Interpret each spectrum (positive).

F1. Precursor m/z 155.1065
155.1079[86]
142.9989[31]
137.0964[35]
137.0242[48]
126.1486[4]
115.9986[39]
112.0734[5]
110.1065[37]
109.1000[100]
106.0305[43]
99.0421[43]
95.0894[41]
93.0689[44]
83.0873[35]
Ion C9H15O2+, likely [M+H]+ of C9H14O2; structure open. RT = 4.5 min

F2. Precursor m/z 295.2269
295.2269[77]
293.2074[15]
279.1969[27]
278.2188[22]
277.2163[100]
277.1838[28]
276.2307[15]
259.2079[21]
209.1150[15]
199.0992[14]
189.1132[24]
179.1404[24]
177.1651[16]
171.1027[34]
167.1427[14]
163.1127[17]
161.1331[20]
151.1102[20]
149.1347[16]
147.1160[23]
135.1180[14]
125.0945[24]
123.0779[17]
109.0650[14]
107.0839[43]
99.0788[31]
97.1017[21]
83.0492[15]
Composition C18H31O3+; not identified further. RT = 4.5 min

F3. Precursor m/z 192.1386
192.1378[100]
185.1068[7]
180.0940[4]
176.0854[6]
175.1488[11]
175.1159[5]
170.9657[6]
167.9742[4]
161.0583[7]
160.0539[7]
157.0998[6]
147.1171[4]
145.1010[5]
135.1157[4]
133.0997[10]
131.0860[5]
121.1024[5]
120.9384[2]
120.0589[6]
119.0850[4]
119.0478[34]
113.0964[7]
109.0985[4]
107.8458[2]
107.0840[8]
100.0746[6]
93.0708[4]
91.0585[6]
Ion C12H18NO+, likely [M+H]+ of C12H17NO; structure open. RT = 4.5 min

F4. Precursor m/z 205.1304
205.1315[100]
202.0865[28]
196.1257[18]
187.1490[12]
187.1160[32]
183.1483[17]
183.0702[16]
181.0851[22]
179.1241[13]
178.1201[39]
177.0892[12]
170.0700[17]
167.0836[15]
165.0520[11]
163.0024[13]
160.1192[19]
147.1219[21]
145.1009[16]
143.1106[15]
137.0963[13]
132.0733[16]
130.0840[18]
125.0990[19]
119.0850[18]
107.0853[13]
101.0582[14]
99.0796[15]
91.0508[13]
Best ion formula, uncertain: C10H18N2NaO+. Another ion of the same compound would help confirm this. RT = 4.6 min

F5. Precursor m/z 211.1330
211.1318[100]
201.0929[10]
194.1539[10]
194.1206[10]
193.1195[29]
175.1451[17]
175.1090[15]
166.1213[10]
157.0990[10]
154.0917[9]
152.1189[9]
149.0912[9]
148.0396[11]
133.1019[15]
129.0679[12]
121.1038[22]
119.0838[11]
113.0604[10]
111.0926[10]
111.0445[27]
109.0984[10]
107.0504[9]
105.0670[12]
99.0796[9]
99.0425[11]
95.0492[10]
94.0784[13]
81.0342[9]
Composition C12H19O3+; not identified further. RT = 4.7 min

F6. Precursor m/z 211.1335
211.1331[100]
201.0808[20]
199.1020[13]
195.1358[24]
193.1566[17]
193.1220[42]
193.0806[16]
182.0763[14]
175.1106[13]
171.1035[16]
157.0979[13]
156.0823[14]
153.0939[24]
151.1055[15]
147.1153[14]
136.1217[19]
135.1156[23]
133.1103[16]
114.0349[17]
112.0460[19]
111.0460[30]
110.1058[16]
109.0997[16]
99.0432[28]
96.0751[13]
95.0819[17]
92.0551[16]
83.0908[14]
Best ion formula, uncertain: C12H19O3+. Some main peaks are unassigned, so the spectrum may be mixed. RT = 4.8 min

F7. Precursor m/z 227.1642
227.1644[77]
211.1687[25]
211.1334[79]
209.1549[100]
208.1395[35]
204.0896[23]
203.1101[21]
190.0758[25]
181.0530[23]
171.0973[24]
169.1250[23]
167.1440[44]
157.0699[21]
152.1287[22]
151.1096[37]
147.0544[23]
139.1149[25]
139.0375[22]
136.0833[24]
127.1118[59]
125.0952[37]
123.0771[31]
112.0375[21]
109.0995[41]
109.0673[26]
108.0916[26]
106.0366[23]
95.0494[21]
Best ion formula, uncertain: C13H23O3+. Some main peaks are unassigned, so the spectrum may be mixed. RT = 4.8 min

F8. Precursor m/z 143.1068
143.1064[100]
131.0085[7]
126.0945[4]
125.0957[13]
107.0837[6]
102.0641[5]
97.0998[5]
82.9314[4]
Ion C8H15O2+, likely [M+H]+ of C8H14O2; structure open. RT = 4.8 min

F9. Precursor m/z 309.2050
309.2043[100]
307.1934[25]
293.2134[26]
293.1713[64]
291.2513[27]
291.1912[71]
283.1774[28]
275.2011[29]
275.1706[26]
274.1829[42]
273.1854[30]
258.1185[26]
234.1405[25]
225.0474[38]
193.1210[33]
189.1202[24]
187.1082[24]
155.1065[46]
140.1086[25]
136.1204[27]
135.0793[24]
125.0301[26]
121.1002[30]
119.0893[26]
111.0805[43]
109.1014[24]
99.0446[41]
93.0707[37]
Best ion formula, uncertain: C18H29O4+. A better scan would help confirm this. RT = 4.9 min

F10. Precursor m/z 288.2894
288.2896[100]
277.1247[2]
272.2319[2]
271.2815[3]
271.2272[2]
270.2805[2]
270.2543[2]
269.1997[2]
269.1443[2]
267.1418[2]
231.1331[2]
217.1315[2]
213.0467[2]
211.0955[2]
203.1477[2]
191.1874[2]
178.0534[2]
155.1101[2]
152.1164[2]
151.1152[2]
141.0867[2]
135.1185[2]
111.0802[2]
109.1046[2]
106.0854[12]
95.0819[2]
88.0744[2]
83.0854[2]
Best ion formula, uncertain: C17H38NO2+. RT = 5.1 min

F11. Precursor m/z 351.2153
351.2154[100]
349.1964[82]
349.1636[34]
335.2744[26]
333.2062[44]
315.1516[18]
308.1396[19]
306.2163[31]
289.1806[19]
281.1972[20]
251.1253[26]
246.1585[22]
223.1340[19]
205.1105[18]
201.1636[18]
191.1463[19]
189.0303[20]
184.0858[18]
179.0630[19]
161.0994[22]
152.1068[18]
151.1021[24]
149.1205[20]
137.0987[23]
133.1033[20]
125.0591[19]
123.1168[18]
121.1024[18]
Best ion formula, uncertain: C20H31O5+. Some main peaks are unassigned, so the spectrum may be mixed. RT = 5.1 min

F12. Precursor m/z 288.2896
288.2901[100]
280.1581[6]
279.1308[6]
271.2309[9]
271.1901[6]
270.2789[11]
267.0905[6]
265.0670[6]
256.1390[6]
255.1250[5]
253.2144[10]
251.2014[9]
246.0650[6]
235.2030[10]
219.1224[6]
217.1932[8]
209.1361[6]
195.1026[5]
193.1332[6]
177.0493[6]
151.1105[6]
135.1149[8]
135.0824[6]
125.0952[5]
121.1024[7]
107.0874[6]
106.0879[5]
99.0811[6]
Best ion formula, uncertain: C17H38NO2+. RT = 5.1 min

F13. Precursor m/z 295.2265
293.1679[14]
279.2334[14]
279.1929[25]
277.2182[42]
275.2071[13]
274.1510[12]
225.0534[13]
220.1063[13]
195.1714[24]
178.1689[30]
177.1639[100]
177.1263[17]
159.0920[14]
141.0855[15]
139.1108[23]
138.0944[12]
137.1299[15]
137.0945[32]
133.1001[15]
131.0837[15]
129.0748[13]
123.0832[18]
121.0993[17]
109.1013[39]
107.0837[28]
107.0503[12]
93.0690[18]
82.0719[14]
Best ion formula, uncertain: C18H31O3+. Some main peaks are unassigned, so the spectrum may be mixed. RT = 5.1 min

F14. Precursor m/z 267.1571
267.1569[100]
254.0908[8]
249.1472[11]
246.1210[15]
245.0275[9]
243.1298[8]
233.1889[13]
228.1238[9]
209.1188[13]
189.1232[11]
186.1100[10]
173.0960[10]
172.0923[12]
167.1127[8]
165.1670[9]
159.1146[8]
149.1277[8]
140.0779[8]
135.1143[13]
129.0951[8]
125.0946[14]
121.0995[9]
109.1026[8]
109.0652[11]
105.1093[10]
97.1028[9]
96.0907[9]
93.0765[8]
Best ion formula, uncertain: C15H23O4+. The call may need more than this one scan. RT = 5.2 min

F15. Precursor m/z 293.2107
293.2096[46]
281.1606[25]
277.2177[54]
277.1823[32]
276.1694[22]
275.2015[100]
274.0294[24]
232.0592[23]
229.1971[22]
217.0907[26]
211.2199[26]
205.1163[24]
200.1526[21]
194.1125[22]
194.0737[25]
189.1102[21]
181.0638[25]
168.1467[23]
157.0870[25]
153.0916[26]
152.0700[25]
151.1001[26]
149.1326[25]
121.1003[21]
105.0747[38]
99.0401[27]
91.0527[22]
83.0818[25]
Best ion formula, uncertain: C18H29O3+. Some main peaks are unassigned, so the spectrum may be mixed. RT = 5.3 min

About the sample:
Source given for the study: environmental samples
Mass spectrometer: maXis
Setting: houses along an urbanization gradient, Amazon
Material: house surface swab
Study: Amazon urbanization - housing analysis
Tags: urbanization, housing, Amazon, environment
